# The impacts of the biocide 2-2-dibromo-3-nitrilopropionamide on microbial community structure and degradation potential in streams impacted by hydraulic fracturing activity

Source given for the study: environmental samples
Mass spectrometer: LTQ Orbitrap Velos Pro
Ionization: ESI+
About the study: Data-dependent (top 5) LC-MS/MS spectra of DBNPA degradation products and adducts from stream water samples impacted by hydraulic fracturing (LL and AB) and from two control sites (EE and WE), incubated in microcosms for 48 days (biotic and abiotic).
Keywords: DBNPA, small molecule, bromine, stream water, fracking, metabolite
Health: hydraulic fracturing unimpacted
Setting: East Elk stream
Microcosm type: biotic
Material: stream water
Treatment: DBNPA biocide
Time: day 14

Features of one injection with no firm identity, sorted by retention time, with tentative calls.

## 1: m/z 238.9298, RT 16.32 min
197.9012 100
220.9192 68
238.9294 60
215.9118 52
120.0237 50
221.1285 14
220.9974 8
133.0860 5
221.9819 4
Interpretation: Likely inorganic or metal-containing ion.

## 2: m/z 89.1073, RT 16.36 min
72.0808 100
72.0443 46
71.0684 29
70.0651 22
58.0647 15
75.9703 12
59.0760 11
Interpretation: C4H13N2+; most likely C4H12N2 as [M+H]+. No structure assigned. Some main peaks are unassigned, so the spectrum may be mixed.

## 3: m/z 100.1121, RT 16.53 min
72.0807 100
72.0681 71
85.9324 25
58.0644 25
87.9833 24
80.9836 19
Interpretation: C6H14N+; most likely C6H13N as [M+H]+. No structure assigned.

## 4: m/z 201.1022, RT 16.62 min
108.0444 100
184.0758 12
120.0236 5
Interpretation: Tentatively 4,4`-Oxydianiline, Nc1ccc(Oc2ccc(N)cc2)cc1 or a related isomer (C12H12N2O, [M+H]+).
Peaks: 108.0444 C6H6NO+ (loss of C6H7N); 184.0758 C12H10NO+ (loss of NH3)
Candidates for C12H12N2O [M+H]+, with the chance of each: 4,4`-Oxydianiline, Nc1ccc(Oc2ccc(N)cc2)cc1 (30%); other (70%)

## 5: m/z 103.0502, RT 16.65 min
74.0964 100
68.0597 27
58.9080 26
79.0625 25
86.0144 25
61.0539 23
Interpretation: Best ion formula, uncertain: C3H7N2O2+. Some main peaks are unassigned, so the spectrum may be mixed.

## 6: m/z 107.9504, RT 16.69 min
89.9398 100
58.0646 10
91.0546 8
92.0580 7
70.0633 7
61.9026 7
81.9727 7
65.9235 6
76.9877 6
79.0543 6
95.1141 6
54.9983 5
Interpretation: Neutral losses: H2O to 89.9398. No confident formula. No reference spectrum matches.

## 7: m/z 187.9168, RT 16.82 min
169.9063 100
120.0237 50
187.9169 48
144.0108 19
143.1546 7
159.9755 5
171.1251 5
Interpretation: Neutral losses: H2O to 169.9063. No confident formula. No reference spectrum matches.

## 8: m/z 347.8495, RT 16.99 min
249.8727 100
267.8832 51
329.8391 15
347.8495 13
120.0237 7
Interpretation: Likely inorganic or metal-containing ion.

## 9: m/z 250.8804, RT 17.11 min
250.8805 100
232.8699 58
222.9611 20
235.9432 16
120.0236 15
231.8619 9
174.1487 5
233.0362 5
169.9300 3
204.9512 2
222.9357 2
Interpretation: Likely inorganic or metal-containing ion.

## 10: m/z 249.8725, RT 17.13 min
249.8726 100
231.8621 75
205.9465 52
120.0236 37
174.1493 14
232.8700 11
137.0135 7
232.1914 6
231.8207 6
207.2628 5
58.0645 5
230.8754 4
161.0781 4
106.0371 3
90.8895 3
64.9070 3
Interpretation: Likely inorganic or metal-containing ion.

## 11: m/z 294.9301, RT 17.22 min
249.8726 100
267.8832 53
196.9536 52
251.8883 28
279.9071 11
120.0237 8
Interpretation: Likely inorganic or metal-containing ion.

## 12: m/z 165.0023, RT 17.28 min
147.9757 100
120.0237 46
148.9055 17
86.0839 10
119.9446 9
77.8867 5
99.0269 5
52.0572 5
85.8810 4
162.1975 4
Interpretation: Best ion formula, uncertain: C4H10BrN2+.
Peaks: 119.9446 C2H3BrN+ (loss of C2H7N); 147.9757 C4H7BrN+ (loss of NH3)

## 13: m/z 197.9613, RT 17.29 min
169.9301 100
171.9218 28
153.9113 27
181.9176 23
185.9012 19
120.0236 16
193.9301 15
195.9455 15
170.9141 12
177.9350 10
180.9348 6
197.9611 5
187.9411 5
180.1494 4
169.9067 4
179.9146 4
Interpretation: Likely inorganic or metal-containing ion.

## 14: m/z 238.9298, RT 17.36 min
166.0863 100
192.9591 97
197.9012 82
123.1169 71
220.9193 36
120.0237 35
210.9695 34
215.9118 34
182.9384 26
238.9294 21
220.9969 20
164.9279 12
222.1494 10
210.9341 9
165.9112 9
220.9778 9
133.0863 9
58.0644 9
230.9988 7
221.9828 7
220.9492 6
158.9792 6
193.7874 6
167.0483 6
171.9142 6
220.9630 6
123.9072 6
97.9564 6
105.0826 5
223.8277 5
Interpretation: Likely inorganic or metal-containing ion.

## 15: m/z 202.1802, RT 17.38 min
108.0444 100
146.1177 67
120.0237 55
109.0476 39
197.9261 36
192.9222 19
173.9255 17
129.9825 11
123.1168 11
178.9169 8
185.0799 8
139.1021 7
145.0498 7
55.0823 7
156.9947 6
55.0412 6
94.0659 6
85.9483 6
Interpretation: Composition C11H24NO2+; not identified further.

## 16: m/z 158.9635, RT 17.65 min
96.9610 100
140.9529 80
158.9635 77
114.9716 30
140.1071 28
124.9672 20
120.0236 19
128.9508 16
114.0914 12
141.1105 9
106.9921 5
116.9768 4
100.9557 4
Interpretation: Likely inorganic or metal-containing ion.
